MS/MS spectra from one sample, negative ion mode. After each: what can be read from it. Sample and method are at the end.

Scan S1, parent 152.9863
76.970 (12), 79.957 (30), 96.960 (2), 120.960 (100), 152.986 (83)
[M-H]- of C3H6O5S; a weak lead is 2-methoxy-2-oxoethanesulfonic acid, COC(=O)CS(=O)(=O)O or something close to it. Class: Organic sulfonic acids and derivatives. Retention 4.5 min.
Peaks: 76.970: CHO2S- (C2H4O3 lost); 120.960: C2HO4S- (CH4O lost); 152.986: C3H5O5S- precursor
Structure candidates for C3H6O5S [M-H]-, most likely first: 2-methoxy-2-oxoethanesulfonic acid, COC(=O)CS(=O)(=O)O, p=0.43; something else, p=0.57

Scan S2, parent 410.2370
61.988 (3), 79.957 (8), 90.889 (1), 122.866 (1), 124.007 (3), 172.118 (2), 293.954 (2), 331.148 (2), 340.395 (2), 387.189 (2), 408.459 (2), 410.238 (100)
Formula candidates: C22H36NO4S- (38% of fragment height). Retention 4.5 min.

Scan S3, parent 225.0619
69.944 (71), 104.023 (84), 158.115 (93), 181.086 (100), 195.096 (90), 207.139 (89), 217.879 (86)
Tentative composition C7H13O8-. Retention 4.6 min.

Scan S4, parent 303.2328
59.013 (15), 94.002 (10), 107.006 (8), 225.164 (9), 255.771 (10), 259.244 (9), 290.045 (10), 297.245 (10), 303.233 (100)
Tentative composition C20H31O2-. Retention 4.7 min.

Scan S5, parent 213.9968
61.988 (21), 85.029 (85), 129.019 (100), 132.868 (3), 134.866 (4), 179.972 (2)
No annotation. Retention 5.7 min.

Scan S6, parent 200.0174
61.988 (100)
Reads as inorganic or metal-containing ion. Retention 5.8 min.

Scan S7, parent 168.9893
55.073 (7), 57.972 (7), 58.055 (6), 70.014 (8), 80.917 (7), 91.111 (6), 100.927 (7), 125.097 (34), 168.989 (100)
Precursor loses C5H8 to 100.927. Retention 6.4 min.

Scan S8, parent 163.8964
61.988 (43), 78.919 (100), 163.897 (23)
Reads as inorganic or metal-containing ion. Retention 6.9 min.

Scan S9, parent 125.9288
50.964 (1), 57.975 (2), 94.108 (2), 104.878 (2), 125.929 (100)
Reads as inorganic or metal-containing ion. Retention 6.9 min.

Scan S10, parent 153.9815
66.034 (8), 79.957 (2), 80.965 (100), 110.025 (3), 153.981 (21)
Likely 2-nitroethanesulfonic acid, O=[N+]([O-])CCS(=O)(=O)O (C2H5NO5S, [M-H]-). Class: Organic sulfonic acids and derivatives. Retention 6.9 min.
Peaks: 80.965: HO3S- (C2H3NO2 lost); 153.981: C2H4NO5S- precursor
Structure candidates for C2H5NO5S [M-H]-, most likely first: 2-nitroethanesulfonic acid, O=[N+]([O-])CCS(=O)(=O)O, p=0.78; something else, p=0.22

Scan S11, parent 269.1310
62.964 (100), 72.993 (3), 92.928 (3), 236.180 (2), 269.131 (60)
Formula candidates: C14H22O3P- (73% of fragment height). If right, neutral C14H23O3P, [M-H]-. Retention 8.0 min.

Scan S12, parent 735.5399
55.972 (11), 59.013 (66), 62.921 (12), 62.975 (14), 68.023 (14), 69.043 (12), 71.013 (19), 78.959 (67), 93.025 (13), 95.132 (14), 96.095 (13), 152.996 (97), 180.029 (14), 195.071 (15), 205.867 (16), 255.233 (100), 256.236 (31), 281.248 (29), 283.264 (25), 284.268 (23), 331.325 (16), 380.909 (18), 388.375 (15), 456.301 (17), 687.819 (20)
Fragments with one fitting formula: 71.013 C3H3O2-, 59.013 C2H3O2-. Retention 8.8 min.

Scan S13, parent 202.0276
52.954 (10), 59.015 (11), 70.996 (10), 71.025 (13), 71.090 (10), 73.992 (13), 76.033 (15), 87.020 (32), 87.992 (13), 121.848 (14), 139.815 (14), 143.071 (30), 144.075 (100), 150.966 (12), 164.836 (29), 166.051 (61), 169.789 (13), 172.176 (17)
Ion formula C8H9ClNO3-; adduct and structure open. A better scan would help confirm this. Some main peaks are unassigned, so the spectrum may be mixed. Retention 9.0 min.

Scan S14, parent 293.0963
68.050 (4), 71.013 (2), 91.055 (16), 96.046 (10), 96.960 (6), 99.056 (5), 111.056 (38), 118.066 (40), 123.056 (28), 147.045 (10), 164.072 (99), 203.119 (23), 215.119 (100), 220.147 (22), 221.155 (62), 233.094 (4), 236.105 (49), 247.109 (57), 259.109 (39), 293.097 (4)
Precursor loses H2S to 259.109. Fragments with one fitting formula: 123.056 C6H7N2O-, 118.066 C8H8N-, 111.056 C5H7N2O-, 99.056 C4H7N2O-, 96.046 C5H6NO-, 91.055 C7H7-. Retention 9.1 min.

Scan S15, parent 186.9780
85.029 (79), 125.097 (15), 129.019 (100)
No confident match or formula. Retention 9.4 min.

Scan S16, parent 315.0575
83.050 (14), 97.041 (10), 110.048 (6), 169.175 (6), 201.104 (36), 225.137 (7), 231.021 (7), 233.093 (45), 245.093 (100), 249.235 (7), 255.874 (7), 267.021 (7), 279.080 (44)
Likely 3-phenyl-2-(1,3-thiazolidine-4-carbonylamino)propanoic acid, O=C(O)C(Cc1ccccc1)NC(=O)C1CSCN1 or a close isomer (C13H16N2O3S, [M+Cl]-). Class: Carboxylic acids and derivatives. Another ion of the same compound would help confirm this. Retention 9.6 min.
Peaks: 83.050: C5H7O-; 97.041: C4H5N2O-; 201.104: C12H13N2O-; 231.021: C13H8ClO2- (H8N2OS lost); 233.093: C12H13N2O3- (CH3ClS lost); 245.093: C13H13N2O3- (H3ClS lost); 279.080: C13H15N2O3S- (HCl lost)

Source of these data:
Species: Mus musculus
Instrument: Thermo Exactive Plus Orbitrap
Study design: Mouse bone marrow-derived macrophages were stimulated with LPS, cystine starvation, or both to study a lytic cell death driven by innate immune signaling and metabolic disruption. Polar metabolites were profiled by untargeted HILIC LC-MS in positive and negative modes.
This injection: time: 9 h; material: bone marrow-derived macrophages; genotype: wild type; treatment: cystine starvation plus LPS; method: HILIC, negative mode
Study: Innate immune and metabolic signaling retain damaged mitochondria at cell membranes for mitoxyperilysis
